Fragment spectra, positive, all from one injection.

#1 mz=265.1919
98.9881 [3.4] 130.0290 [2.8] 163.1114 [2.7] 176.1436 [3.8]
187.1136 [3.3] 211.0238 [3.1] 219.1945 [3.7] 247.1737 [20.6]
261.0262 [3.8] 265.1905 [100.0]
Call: The ion is C15H25N2O2+. This scan alone may not settle the call. RT = 261 s

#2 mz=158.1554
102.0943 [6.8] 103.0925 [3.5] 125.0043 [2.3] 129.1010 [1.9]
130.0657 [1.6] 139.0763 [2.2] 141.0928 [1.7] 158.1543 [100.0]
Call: Tentative composition C9H20NO+. This scan alone may not settle the call. RT = 263 s

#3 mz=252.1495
123.0920 [21.3] [C7H11N2+] 124.0955 [2.8] 125.0972 [1.7] 130.0720 [5.3]
179.1058 [1.3] 185.1225 [1.1] 193.0848 [2.1] 211.1419 [1.8]
229.7590 [1.3] 252.1481 [100.0] [precursor]
Call: Likely formula C16H17N3 ([M+H]+, ion C16H18N3+). This scan alone may not settle the call. RT = 264 s

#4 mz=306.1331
91.0540 [22.7] [C7H7+] 144.0799 [14.8] [C10H10N+] 200.1060 [28.1] [C13H14NO+] 228.1048 [25.8]
230.0785 [34.4] [C13H12NO3+ (C3H8O2 lost)] 260.1003 [17.0] 260.1237 [38.6] 261.1295 [15.6]
274.1076 [100.0] [C15H16NO4+ (CH4O lost)] 304.1535 [14.7]
Call: Tentative composition C16H20NO5+. RT = 264 s.
Ranked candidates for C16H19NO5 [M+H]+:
COCCN1CC(C(=O)C(=O)O)C(Cc2ccccc2)C1=O 14%
COC(=O)C1=C(C(=O)OC)C2C=CC1C1(C)N=C(OC)C21C 8%
other 78%

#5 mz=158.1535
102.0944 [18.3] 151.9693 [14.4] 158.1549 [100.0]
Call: The ion is C9H20NO+. This scan alone may not settle the call. RT = 264 s

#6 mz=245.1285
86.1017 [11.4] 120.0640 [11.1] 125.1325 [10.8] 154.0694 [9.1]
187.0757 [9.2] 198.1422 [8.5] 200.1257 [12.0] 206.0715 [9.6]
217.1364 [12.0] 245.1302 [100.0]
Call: Tentative composition C14H17N2O2+. This scan alone may not settle the call. RT = 268 s

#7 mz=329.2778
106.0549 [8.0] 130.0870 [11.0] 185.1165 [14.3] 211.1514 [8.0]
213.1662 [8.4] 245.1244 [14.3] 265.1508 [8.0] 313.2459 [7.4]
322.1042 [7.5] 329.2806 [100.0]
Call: Tentative composition C18H37N2O3+. This scan alone may not settle the call. RT = 270 s

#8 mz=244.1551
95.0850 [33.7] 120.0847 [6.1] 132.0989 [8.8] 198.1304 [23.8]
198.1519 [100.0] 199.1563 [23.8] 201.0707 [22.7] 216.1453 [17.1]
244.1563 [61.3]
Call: Tentative composition C12H22NO4+. This scan alone may not settle the call. RT = 271 s

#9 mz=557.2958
139.0778 [8.8] 229.1534 [29.1] [C11H21N2O3+] 263.1425 [35.4] [C19H19O+] 264.1400 [7.7] [C18H18NO+]
295.1656 [67.8] 326.2016 [7.2] 360.1922 [100.0] 361.1996 [31.9]
395.1986 [7.5] 515.1113 [7.2]
Call: Likely formula C29H40N4O7 ([M+H]+, ion C29H41N4O7+). This scan alone may not settle the call. RT = 273 s

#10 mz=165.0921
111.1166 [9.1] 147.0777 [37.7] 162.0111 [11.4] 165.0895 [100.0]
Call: Tentative composition C10H13O2+. This scan alone may not settle the call. RT = 274 s

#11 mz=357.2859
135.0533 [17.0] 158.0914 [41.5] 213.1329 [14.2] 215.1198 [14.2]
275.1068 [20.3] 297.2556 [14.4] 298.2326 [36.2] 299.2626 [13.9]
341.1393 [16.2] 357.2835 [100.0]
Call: [M+H]+ of C18H36N4O3; probably Arg-C12:0, CCCCCCCCCCCC(=O)NC(CCCNC(=N)N)C(=O)O or a near isomer. RT = 274 s

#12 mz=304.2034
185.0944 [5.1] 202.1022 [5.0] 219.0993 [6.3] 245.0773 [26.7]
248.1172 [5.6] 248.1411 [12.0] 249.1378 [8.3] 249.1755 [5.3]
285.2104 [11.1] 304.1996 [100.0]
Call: Tentative composition C17H26N3O2+. This scan alone may not settle the call. RT = 282 s

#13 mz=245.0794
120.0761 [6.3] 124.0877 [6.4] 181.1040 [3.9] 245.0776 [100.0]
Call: The ion is C12H14NaO4+. This ion alone may not settle the call. RT = 282 s

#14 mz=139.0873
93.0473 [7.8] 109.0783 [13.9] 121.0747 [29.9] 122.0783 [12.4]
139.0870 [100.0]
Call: The ion is C7H11N2O+. This scan alone may not settle the call. RT = 283 s

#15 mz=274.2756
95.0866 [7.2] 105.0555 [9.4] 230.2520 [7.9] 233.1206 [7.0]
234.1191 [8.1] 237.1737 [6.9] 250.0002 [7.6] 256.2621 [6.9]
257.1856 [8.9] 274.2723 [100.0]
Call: Tentative composition C16H36NO2+. This scan alone may not settle the call. RT = 284 s

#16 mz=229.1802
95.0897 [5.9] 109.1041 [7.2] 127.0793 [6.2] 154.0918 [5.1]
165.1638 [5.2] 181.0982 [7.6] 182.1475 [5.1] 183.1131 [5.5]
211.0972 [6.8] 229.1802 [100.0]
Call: Tentative composition C13H25O3+. This scan alone may not settle the call. RT = 288 s

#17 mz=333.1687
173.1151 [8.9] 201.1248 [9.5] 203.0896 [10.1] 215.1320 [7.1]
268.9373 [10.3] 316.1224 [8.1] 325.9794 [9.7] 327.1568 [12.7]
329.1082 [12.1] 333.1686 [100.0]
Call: Tentative composition C17H26NaO5+. This ion alone may not settle the call. RT = 293 s

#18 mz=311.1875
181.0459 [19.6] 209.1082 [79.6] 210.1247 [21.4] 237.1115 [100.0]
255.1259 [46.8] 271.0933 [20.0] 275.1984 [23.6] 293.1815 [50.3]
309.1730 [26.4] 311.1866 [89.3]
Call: Tentative composition C17H27O5+. This scan alone may not settle the call. Much of the strong signal is not assigned to this ion. RT = 293 s

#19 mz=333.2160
120.0798 [17.3] [C8H10N+] 188.0705 [18.6] [C11H10NO2+] 211.0388 [15.8] 219.1284 [15.1]
220.1343 [100.0] [C13H18NO2+] 221.1377 [21.8] 247.1607 [16.4] 277.2207 [17.7]
310.0774 [15.8] 333.2198 [24.9] [precursor]
Call: Likely formula C19H28N2O3 ([M+H]+, ion C19H29N2O3+). This scan alone may not settle the call. RT = 295 s

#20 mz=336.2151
85.0664 [8.6] [C5H9O+] 136.0769 [16.3] [C8H10NO+] 152.0544 [8.1] 165.0571 [29.6]
171.1044 [7.3] 182.0824 [100.0] [C9H12NO3+] 290.1979 [8.5] 291.2162 [7.3]
301.1374 [9.3] 334.2491 [7.3]
Call: Tentatively C10:0 N-Acyl Tyrosine, CCCCCCCCCC(=O)NC(Cc1ccc(O)cc1)C(=O)O (C19H29NO4, [M+H]+). RT = 299 s.
Ranked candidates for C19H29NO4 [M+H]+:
C10:0 N-Acyl Tyrosine, CCCCCCCCCC(=O)NC(Cc1ccc(O)cc1)C(=O)O 60%
other 40%

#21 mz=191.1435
95.0497 [3.9] [C6H7O+ (C7H12 lost)] 105.0455 [2.9] 107.0210 [4.0] 107.0506 [10.6] [C7H7O+ (C6H12 lost)]
112.0825 [4.0] 121.0558 [2.6] 135.0813 [24.3] [C9H11O+ (C4H8 lost)] 149.0993 [18.9]
166.9874 [2.7] 191.1437 [100.0] [precursor]
Call: The ion is C13H19O+. This scan alone may not settle the call. RT = 299 s

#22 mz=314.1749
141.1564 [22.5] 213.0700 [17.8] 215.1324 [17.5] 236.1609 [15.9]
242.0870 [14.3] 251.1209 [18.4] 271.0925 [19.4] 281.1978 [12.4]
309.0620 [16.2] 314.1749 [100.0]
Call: Tentative composition C17H25NNaO3+. This ion alone may not settle the call. RT = 303 s

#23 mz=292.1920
82.0283 [5.5] [C4H4NO+] 93.0647 [4.9] 120.0816 [47.6] [C8H10N+] 141.1297 [5.0]
166.0867 [100.0] [C9H12NO2+] 167.0777 [6.6] 167.0924 [9.7] 246.1887 [11.2]
274.1829 [9.2] [C17H24NO2+ (H2O lost)] 292.1906 [16.0] [precursor]
Call: Tentatively Phe-C8:0, CCCCCCCC(=O)NC(Cc1ccccc1)C(=O)O (C17H25NO3, [M+H]+). Likely class: Carboxylic acids and derivatives. RT = 304 s.
Ranked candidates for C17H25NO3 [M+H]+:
Phe-C8:0, CCCCCCCC(=O)NC(Cc1ccccc1)C(=O)O 53%
other 47%

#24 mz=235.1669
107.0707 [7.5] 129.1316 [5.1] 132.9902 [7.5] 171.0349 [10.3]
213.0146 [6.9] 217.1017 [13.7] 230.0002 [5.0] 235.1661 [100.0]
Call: Tentative composition C15H23O2+. This scan alone may not settle the call. RT = 304 s

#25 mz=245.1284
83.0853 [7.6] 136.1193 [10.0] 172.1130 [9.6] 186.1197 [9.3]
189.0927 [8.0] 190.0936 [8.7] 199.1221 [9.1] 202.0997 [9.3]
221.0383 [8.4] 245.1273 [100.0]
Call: Tentative composition C14H17N2O2+. This scan alone may not settle the call. RT = 307 s

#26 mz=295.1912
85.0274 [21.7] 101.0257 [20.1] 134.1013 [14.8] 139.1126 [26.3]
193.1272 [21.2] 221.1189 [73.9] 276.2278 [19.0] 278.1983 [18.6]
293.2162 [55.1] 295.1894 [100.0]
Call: Tentative composition C17H27O4+. Much of the strong signal is not assigned to this ion. RT = 309 s

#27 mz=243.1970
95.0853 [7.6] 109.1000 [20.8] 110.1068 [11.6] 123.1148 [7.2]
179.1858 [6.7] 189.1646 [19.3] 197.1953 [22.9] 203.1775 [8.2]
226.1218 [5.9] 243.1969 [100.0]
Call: Tentative composition C14H27O3+. This scan alone may not settle the call. RT = 310 s

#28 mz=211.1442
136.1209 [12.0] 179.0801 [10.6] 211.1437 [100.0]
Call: Tentative composition C11H19N2O2+. This scan alone may not settle the call. RT = 311 s

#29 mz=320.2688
114.0553 [12.8] 181.1341 [14.8] [C10H17N2O+] 195.1692 [14.5] 225.0452 [13.0]
260.2353 [14.0] [C18H30N+ (CH4N2O lost)] 275.2453 [18.0] [C18H31N2+ (CH3NO lost)] 303.2038 [25.3] 303.2454 [100.0] [C19H31N2O+ (NH3 lost)]
317.1136 [14.0] 320.2719 [88.0] [precursor]
Call: Likely formula C19H33N3O ([M+H]+, ion C19H34N3O+). This scan alone may not settle the call. RT = 314 s.
Ranked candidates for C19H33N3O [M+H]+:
CC(C)CC(CCN(C(C)C)C(C)C)(C(N)=O)c1ccccn1 21%
3-tetradecylpyrazine-2-carboxamide, CCCCCCCCCCCCCCc1nccnc1C(N)=O 6%
other 73%

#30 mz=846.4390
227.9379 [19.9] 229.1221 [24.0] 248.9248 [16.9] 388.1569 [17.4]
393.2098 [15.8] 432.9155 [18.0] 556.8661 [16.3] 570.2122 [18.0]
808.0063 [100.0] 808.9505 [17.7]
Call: Tentative composition C48H64NO12+. This ion alone may not settle the call. Much of the strong signal is not assigned to this ion. RT = 315 s

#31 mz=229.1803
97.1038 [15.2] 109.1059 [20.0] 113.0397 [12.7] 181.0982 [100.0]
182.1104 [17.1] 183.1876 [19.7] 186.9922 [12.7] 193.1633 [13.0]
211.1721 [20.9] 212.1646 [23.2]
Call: Tentative composition C13H25O3+. This scan alone may not settle the call. Much of the strong signal is not assigned to this ion. RT = 316 s

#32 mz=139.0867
98.9828 [3.4] 109.0752 [8.4] [C6H9N2+ (CH2O lost)] 110.9615 [4.1] 116.9588 [3.5]
121.0767 [16.7] [C7H9N2+ (H2O lost)] 129.9513 [3.7] 139.0871 [100.0] [precursor]
Call: Likely formula C7H10N2O ([M+H]+, ion C7H11N2O+). RT = 317 s.
Ranked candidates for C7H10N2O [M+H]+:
(5-cyclopropyl-1H-imidazol-2-yl)methanol, OCc1ncc(C2CC2)[nH]1 20%
3-(1-methylimidazol-2-yl)prop-2-en-1-ol, Cn1ccnc1C=CCO 11%
3-(2-methyl-1H-imidazol-5-yl)prop-2-en-1-ol, Cc1ncc(C=CCO)[nH]1 10%
(5,6-dimethylpyrazin-2-yl)methanol, Cc1ncc(CO)nc1C 5%
other 54%

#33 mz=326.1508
147.0743 [9.1] [C5H11N2O3+] 181.0812 [8.9] 212.0790 [13.2] [C12H10N3O+] 213.0713 [21.3] [C17H9+]
244.1337 [24.5] [C15H18NO2+ (C3H2N2O lost)] 245.0990 [9.1] 280.1425 [27.8] [C17H18N3O+ (CH2O2 lost)] 281.1515 [13.6]
310.1927 [8.5] 326.1521 [100.0] [precursor]
Call: Likely formula C18H19N3O3 ([M+H]+, ion C18H20N3O3+). This scan alone may not settle the call. RT = 318 s

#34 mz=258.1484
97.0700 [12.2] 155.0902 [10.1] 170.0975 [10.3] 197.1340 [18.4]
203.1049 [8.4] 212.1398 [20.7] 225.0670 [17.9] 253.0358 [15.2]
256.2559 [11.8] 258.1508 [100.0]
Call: Tentative composition C16H20NO2+. This scan alone may not settle the call. RT = 328 s

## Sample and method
Organism or sample type: Staphylococcus capitis
Instrument: maXis
Preparation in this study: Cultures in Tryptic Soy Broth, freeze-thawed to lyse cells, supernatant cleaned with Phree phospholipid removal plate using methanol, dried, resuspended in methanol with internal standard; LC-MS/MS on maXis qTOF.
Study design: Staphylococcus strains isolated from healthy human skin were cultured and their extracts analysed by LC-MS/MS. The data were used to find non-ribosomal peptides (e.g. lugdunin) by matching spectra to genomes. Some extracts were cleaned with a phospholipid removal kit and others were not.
Setting: healthy human skin isolate
Medium: Tryptic Soy Broth
Extract: methanol
Material: bacterial culture supernatant extract
Title: Staphylococcus healthy skin isolates
